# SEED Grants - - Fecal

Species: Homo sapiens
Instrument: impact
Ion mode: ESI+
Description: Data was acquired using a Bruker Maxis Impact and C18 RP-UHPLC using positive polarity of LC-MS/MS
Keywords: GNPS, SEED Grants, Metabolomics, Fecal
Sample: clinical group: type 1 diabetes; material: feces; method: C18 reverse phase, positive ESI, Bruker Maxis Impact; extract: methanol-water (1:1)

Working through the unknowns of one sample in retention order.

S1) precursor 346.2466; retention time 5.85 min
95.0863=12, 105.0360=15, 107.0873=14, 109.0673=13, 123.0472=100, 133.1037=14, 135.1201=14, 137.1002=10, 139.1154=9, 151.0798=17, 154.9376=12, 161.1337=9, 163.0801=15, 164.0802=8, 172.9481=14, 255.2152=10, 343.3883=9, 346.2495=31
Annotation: Fragments with one fitting formula: 109.0673 C7H9O+, 107.0873 C8H11+.

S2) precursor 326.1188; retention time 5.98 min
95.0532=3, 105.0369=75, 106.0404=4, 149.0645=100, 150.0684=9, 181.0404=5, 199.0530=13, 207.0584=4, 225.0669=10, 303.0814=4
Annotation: Candidate ion formulas, none certain: C14H20N3O4S+ (score 0.14, explains 88%).

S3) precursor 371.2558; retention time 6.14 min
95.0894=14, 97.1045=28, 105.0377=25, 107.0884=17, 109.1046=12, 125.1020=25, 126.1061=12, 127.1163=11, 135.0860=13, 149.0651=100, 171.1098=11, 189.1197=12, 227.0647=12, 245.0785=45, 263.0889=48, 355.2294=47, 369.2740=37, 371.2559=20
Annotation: Best ion formula, uncertain: C24H35O3+. The call may need more than this one scan. Some main peaks are unassigned, so the spectrum may be mixed.

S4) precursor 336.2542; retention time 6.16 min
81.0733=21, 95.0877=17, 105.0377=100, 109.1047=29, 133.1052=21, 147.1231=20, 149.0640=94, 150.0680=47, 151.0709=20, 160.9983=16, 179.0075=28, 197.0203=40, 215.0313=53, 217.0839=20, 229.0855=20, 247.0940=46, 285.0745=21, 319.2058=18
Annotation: Best ion formula, uncertain: C20H34NO3+. A better scan would help confirm this. Some main peaks are unassigned, so the spectrum may be mixed.

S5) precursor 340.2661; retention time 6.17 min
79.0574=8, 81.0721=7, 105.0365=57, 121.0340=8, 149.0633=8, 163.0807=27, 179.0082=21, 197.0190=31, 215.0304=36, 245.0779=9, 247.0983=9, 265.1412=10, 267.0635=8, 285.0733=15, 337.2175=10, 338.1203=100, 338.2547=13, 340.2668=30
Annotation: Fragments with one fitting formula: 81.0721 C6H9+.

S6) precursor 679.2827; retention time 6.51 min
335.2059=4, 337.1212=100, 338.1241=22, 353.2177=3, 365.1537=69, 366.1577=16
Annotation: Candidate ion formulas, none certain: C30H47O17+ (score 0.36, explains 86%).

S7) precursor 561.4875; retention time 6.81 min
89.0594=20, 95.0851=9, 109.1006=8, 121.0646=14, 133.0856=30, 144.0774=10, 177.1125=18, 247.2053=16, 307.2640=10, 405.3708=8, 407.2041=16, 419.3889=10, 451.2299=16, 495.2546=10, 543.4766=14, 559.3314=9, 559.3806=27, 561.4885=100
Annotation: Best ion formula, uncertain: C36H65O4+. A better scan would help confirm this.
Peak assignments: 95.0851 C7H11+ | 109.1006 C8H13+ | 121.0646 C8H9O+ | 247.2053 C17H27O+ | 307.2640 C20H35O2+ | 419.3889 C28H51O2+ | 543.4766 C36H63O3+ (loss of H2O) | 561.4885 C36H65O4+ (precursor)

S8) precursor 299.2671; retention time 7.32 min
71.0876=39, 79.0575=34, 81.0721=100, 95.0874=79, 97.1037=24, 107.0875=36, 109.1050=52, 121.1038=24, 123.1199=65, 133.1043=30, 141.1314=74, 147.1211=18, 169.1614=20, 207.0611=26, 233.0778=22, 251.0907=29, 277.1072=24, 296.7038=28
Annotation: Fragments with one fitting formula: 97.1037 C7H13+, 95.0874 C7H11+, 81.0721 C6H9+, 71.0876 C5H11+.

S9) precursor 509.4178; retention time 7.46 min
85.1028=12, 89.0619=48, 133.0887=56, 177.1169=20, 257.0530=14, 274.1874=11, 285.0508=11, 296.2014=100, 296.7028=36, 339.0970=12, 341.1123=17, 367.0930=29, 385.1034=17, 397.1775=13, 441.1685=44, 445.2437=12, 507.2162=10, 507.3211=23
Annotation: Fragments with one fitting formula: 89.0619 C4H9O2+, 85.1028 C6H13+. Often a marker: 89.0619 (polyethylene glycol unit); isomers are possible.

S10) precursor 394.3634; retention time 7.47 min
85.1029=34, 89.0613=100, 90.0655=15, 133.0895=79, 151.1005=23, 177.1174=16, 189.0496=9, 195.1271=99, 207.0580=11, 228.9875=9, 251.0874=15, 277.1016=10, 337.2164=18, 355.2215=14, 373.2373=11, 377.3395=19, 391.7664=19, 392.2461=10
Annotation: Neutral losses: NH3 to 377.3395. Fragments with one fitting formula: 89.0613 C4H9O2+, 85.1029 C6H13+. Often a marker: 89.0613 (polyethylene glycol unit); isomers are possible.

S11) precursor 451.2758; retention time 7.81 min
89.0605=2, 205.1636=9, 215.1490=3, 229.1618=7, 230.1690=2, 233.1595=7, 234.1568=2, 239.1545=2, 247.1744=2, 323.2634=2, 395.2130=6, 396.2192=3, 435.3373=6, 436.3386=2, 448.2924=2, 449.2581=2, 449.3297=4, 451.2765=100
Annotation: Neutral losses: C4H8 to 395.2130. Fragments with one fitting formula: 89.0605 C4H9O2+. Often a marker: 89.0605 (polyethylene glycol unit); isomers are possible.

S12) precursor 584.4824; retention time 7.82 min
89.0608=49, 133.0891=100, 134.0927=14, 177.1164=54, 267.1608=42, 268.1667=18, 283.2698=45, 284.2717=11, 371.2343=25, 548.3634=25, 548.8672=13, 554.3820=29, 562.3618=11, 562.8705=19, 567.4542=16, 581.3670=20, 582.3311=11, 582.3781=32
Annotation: Fragments with one fitting formula: 89.0608 C4H9O2+. Often a marker: 89.0608 (polyethylene glycol unit); isomers are possible.

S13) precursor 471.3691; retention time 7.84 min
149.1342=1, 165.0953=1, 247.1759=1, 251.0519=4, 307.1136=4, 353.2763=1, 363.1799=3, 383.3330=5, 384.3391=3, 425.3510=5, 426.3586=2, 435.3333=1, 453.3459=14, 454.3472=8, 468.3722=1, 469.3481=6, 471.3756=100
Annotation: Neutral losses: NH3 to 454.3472. Fragments with one fitting formula: 149.1342 C11H17+.

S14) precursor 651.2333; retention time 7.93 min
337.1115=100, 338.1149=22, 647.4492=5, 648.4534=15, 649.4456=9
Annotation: Candidate ion formulas, none certain: C31H39O15+ (score 0.12, explains 59%).

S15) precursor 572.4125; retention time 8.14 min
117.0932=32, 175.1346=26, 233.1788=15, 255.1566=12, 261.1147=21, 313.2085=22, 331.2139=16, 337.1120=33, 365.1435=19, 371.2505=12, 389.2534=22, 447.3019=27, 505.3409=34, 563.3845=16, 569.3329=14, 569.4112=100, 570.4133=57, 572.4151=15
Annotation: Best ion formula, uncertain: C31H58NO8+. The call may need more than this one scan.

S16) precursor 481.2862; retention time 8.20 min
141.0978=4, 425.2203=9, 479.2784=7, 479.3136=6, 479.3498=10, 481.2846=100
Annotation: Best ion formula, uncertain: C32H37N2O2+. A better scan would help confirm this.

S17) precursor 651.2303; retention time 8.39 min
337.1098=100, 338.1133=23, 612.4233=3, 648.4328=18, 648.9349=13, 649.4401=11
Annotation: Candidate ion formulas, none certain: C31H39O15+ (score 0.19, explains 45%).

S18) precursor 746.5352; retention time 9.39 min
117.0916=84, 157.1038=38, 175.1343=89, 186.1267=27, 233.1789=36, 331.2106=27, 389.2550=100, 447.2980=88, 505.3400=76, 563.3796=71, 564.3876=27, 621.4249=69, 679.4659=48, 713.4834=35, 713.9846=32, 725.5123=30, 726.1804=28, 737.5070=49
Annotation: Candidate ion formulas, none certain: C40H77NO9P+ (score 0.32, explains 83%).

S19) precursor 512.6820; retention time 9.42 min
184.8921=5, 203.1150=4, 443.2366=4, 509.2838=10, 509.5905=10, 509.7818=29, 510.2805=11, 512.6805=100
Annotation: Likely inorganic or metal-containing ion. A better scan would help confirm this.

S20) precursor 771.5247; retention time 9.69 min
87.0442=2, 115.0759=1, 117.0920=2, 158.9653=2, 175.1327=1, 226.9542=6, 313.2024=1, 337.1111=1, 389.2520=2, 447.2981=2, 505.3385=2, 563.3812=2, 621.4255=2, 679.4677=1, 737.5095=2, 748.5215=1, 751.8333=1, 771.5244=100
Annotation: Fragments with one fitting formula: 87.0442 C4H7O2+.

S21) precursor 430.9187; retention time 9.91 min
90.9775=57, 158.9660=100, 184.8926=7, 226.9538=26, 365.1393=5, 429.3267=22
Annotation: Probably not a sample metabolite as such: salt cluster ion, C6H6O12Na7+.

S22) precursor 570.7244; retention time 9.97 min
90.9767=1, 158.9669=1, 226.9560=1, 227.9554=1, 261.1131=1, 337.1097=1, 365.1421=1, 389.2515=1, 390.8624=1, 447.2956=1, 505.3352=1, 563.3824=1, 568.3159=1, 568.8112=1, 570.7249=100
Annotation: Likely inorganic or metal-containing ion. A better scan would help confirm this.

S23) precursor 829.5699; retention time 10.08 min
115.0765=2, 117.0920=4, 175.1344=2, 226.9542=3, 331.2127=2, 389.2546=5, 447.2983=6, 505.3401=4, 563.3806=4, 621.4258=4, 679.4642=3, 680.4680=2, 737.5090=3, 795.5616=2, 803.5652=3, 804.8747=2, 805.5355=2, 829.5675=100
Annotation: No annotation.

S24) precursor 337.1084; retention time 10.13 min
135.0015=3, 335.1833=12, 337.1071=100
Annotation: Best ion formula, uncertain: C18H18NaO5+. This ion alone may not settle the call.

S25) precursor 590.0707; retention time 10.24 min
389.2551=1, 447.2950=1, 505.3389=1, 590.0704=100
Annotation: Likely inorganic or metal-containing ion. A better scan would help confirm this.
